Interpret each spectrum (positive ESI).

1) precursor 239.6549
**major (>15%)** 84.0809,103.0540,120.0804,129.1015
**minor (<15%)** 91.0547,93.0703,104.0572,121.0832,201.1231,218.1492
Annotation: No confident match or formula. tR 246 s.

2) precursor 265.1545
**major (>15%)** 112.1115 [C7H14N+],117.0330 [C8H5O+],123.0434 [C7H7O2+],135.0437 [C8H7O2+],145.0275 [C9H5O2+],163.0381 [C9H7O3+],165.0540 [C9H9O3+],222.1121 [C12H16NO3+ (C2H5N lost)]
**minor (<15%)** 84.0805 [C5H10N+],89.0393 [C7H5+],107.0503,120.0808,124.0460,129.0998,129.1371,136.0475,137.0594 [C8H9O2+],164.0423,164.0710 [C9H10NO2+],223.1138
Annotation: Likely formula C14H20N2O3 ([M+H]+, ion C14H21N2O3+). tR 249 s.
Ranked candidates for C14H20N2O3 [M+H]+: N-(5-aminopentyl)-3-(3,4-dihydroxyphenyl)prop-2-enamide, NCCCCCNC(=O)C=Cc1ccc(O)c(O)c1 (in silico), p=15%; not listed, p=85%

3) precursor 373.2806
**major (>15%)** 84.0807 [C5H10N+],129.1012,147.0427 [C7H5N3O+•],197.1640 [C11H21N2O+],224.1750 [C12H22N3O+]
**minor (<15%)** 86.0969 [C5H12N+],89.0480,96.0788,110.0710 [C5H8N3+],111.0890,119.0516,120.0812,130.1026,136.0748 [C8H10NO+],152.1416,161.0604,163.0377,169.1649,179.0691 [C10H11O3+],179.1504 [C6H19N4O2+],181.1668,194.0233,198.1691,209.0444,214.1907 [C11H24N3O+],225.1610,242.1887,245.1857 [C12H25N2O3+],260.1986,373.2806 [C18H37N4O4+ (precursor)]
Annotation: Tentatively Leu-Lys-Leu, CC(C)CC(N)C(=O)NC(CCCCN)C(=O)NC(CC(C)C)C(=O)O or a related isomer (C18H36N4O4, [M+H]+). tR 252 s.

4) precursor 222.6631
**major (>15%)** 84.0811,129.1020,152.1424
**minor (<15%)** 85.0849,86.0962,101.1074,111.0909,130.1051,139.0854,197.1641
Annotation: Unknown. tR 258 s.

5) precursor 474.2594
**major (>15%)** 222.1124 [C12H16NO3+ from *CCCNC(=O)CCc1ccc(O)c(O)c1],474.2590 [C25H36N3O6+ (precursor)]
**minor (<15%)** 123.0434 [C7H7O2+ from *Cc1ccc(O)c(O)c1],165.0543 [C9H9O3+ from *C(=O)CCc1ccc(O)c(O)c1],223.1155,236.1272 [C13H18NO3+ from *CCCCNC(=O)CCc1ccc(O)c(O)c1]
Annotation: [M+H]+ of C25H35N3O6, probably Di-dihydrocaffeoyl spermidine, O=C(CCc1ccc(O)c(O)c1)NCCCCNCCCNC(=O)CCc1ccc(O)c(O)c1. Likely class: Phenols. tR 267 s.
Ranked candidates for C25H35N3O6 [M+H]+: Di-dihydrocaffeoyl spermidine, O=C(CCc1ccc(O)c(O)c1)NCCCCNCCCNC(=O)CCc1ccc(O)c(O)c1, p=81%; NCCCCN(CCCNC(=O)CCc1ccc(O)c(O)c1)C(=O)CCc1ccc(O)c(O)c1, p=6%; NCCCNCCCCN(C(=O)CCc1ccc(O)c(O)c1)C(=O)CCc1ccc(O)c(O)c1, p=3%; NCCCN(CCCCNC(=O)CCc1ccc(O)c(O)c1)C(=O)CCc1ccc(O)c(O)c1, p=3%; not listed, p=7%

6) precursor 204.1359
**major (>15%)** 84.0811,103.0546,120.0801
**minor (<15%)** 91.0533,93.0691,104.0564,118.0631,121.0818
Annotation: Small ions: 93.0691 C7H9+, 84.0811 C5H10N+. Commonly read as 84.0811 (lysine or pipecolate immonium), though other structures fit. tR 278 s.

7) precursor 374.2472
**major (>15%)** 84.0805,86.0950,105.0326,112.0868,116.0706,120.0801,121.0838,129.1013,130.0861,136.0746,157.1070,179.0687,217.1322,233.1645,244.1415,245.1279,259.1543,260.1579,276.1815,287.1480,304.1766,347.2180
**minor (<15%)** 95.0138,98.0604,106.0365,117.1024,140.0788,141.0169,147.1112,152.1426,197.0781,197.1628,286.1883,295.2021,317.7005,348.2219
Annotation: Small ions: 152.1426 C10H18N+, 130.0861 C6H12NO2+, 117.1024 C5H13N2O+, 116.0706 C5H10NO2+, 112.0868 C5H10N3+, 98.0604 C5H8NO+, 84.0805 C5H10N+. Commonly read as 84.0805 (lysine or pipecolate immonium), though other structures fit. tR 282 s.

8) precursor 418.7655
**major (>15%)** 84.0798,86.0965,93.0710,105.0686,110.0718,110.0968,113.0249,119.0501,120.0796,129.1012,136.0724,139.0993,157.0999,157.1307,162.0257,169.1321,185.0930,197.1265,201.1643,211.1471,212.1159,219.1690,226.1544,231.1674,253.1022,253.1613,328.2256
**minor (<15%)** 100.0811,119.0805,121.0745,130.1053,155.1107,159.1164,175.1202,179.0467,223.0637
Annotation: Small ions: 159.1164 C12H15+, 110.0968 C7H12N+, 86.0965 C5H12N+. Commonly read as 86.0965 (leucine or isoleucine immonium), though other structures fit. tR 286 s.

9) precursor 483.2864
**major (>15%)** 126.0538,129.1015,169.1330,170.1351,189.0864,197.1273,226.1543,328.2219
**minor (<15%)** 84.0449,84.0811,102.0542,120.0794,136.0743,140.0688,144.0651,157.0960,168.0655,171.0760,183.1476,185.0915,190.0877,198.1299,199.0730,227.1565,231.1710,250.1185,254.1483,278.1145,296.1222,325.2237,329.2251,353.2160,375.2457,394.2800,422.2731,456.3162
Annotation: Small ions: 171.0760 C7H11N2O3+, 168.0655 C8H10NO3+, 144.0651 C6H10NO3+, 84.0811 C5H10N+. tR 288 s.

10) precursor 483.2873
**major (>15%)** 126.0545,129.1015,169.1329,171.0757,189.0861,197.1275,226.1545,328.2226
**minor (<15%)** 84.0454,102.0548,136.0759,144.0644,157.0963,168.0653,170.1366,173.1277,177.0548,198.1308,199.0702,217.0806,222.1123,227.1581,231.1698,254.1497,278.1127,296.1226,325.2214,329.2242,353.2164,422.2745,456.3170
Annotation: Small ions: 171.0757 C7H11N2O3+, 168.0653 C8H10NO3+, 136.0759 C8H10NO+, 126.0545 C6H8NO2+, 102.0548 C4H8NO2+. tR 290 s.

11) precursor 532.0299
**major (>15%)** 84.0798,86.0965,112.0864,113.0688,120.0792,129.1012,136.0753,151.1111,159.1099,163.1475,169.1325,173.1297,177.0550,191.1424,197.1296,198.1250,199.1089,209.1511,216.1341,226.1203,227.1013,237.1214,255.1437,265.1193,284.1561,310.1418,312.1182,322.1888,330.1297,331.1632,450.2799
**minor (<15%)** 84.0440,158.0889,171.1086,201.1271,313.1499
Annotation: Small ions: 163.1475 C12H19+, 136.0753 C8H10NO+, 112.0864 C5H10N3+, 86.0965 C5H12N+, 84.0440 C4H6NO+. Commonly read as 136.0753 (tyrosine immonium), 86.0965 (leucine or isoleucine immonium), though other structures fit. tR 298 s.

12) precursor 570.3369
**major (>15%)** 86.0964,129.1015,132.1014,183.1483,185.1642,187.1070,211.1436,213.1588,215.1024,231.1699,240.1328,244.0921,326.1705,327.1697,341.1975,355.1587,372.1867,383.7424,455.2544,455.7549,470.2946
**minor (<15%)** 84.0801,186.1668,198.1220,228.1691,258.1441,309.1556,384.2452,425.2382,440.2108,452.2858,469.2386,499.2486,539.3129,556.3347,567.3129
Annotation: Small ions: 86.0964 C5H12N+, 84.0801 C5H10N+. Commonly read as 86.0964 (leucine or isoleucine immonium), though other structures fit. tR 323 s.

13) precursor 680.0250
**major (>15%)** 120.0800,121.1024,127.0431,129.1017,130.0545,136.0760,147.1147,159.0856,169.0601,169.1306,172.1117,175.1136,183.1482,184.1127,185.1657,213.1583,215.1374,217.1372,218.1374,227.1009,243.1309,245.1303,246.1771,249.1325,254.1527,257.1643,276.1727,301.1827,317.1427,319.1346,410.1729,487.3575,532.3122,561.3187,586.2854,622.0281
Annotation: Small ions: 172.1117 C12H14N+, 169.0601 C7H9N2O3+, 136.0760 C8H10NO+. Commonly read as 136.0760 (tyrosine immonium), though other structures fit. tR 325 s.

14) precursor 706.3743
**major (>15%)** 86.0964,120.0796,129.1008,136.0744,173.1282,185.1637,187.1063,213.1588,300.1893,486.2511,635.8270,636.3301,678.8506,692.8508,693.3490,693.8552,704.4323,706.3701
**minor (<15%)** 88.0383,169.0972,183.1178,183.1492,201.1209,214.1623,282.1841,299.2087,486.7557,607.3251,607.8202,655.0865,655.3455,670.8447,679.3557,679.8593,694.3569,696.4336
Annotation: Small ions: 173.1282 C8H17N2O2+, 169.0972 C8H13N2O2+, 86.0964 C5H12N+. Commonly read as 86.0964 (leucine or isoleucine immonium), though other structures fit. tR 331 s.

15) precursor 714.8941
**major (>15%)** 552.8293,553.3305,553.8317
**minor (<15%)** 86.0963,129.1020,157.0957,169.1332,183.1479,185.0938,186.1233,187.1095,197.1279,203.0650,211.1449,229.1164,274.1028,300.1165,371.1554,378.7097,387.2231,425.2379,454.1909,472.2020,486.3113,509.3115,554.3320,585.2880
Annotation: Small ions: 169.1332 C9H17N2O+. tR 334 s.

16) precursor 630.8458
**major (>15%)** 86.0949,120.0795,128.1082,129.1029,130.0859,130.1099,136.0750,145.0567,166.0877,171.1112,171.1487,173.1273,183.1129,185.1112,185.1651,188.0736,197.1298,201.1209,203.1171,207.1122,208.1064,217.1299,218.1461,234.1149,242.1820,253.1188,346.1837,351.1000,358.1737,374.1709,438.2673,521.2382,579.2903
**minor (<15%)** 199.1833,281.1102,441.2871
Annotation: Small ions: 171.1487 C9H19N2O+, 130.0859 C6H12NO2+. tR 336 s.

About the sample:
Sample origin: Solanum tuberosum
MS platform: maXis Impact
Sample: material: potato tuber; method: C18 reversed-phase, positive polarity, maXis Impact; strain: Atlantic; treatment: Steamed; flesh color: White
Data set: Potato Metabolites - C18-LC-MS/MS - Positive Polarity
